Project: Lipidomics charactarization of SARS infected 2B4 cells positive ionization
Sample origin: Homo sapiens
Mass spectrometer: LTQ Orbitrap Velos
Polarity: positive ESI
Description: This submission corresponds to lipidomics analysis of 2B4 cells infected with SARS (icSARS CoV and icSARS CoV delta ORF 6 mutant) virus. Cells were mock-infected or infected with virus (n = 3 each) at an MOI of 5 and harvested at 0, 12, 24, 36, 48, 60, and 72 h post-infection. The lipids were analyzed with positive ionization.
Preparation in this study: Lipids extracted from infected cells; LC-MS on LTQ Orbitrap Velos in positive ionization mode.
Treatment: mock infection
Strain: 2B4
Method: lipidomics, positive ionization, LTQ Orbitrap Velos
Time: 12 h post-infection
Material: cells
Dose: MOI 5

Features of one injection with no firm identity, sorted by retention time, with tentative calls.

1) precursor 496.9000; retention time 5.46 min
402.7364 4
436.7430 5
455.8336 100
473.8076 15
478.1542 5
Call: Likely inorganic or metal-containing ion. A better scan would help confirm this.

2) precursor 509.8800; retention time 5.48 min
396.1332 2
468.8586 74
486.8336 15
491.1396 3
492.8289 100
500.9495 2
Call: Likely inorganic or metal-containing ion. A better scan would help confirm this.

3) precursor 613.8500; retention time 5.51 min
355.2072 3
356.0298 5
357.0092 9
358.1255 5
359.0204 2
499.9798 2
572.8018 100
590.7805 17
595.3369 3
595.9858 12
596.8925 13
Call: Likely inorganic or metal-containing ion. A better scan would help confirm this.

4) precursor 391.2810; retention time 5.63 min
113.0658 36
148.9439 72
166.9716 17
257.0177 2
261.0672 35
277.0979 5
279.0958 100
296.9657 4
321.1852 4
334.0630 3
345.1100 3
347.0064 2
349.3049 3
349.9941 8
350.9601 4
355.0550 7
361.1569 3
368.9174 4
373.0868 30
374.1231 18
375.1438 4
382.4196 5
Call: Ion formula probably C24H39O4+. A better scan would help confirm this. Much of the strong signal is not assigned to this ion.

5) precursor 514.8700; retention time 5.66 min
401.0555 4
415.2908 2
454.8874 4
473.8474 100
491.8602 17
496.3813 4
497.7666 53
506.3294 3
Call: Likely inorganic or metal-containing ion. A better scan would help confirm this.

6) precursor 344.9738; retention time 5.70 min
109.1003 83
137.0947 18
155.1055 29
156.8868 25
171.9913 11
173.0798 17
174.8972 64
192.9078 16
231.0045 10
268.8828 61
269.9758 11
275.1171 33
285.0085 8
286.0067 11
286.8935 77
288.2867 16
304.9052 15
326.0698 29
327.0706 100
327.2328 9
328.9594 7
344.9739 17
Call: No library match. Formula: undetermined. Low-mass fragments fit 109.1003 C8H13+.

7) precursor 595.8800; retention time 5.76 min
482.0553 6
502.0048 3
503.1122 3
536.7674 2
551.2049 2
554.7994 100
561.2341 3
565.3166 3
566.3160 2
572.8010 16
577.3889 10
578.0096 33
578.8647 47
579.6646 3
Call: Likely inorganic or metal-containing ion. A better scan would help confirm this.

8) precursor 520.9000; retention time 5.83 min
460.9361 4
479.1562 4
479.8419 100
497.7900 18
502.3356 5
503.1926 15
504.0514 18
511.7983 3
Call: Likely inorganic or metal-containing ion. A better scan would help confirm this.
